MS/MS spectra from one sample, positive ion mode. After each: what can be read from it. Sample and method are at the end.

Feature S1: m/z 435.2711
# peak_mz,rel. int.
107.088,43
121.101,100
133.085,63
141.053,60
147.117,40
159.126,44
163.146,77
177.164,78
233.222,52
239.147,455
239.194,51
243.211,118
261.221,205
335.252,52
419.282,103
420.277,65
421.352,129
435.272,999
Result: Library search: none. Formula: undetermined. By mass alone: 147.117 C11H15+, 121.101 C9H13+. Retention time: 7.3 min.

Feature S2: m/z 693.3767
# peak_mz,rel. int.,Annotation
105.067,30,
112.051,37,
125.053,21,
127.036,60,C4H8NaO3+
141.050,29,
142.061,25,
155.069,89,
171.063,91,C6H12NaO4+
172.066,18,
199.095,16,C8H16NaO4+
200.100,15,
215.086,56,C17H11+
218.074,16,
232.091,22,
243.122,78,
244.120,16,
259.113,36,
289.168,15,
338.167,19,C25H22O+•
428.208,17,C30H29NaO+•
429.223,18,C23H34NaO6+
463.270,17,
568.328,20,
569.333,16,
589.307,22,
690.426,34,
691.391,23,
693.377,999,precursor
Result: Ion formula probably C42H54NaO7+. Confidence 0.57. Retention time: 7.3 min.

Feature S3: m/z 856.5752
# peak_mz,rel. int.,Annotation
364.298,26,
423.277,43,
461.282,30,
729.515,49,
730.522,43,
824.546,111,C43H79NNaO12+ (CH4O lost)
825.556,29,C43H80NNaO12+•
826.558,30,
854.493,27,
856.571,999,precursor
Result: Ion formula probably C44H83NNaO13+. Confidence 0.51. Retention time: 7.8 min.

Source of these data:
Organism: Cyanobacteria
Mass spectrometer: maXis
Data set: Cyanobacteria Plate 32 33 34
Tags: cyanobacterial extracts
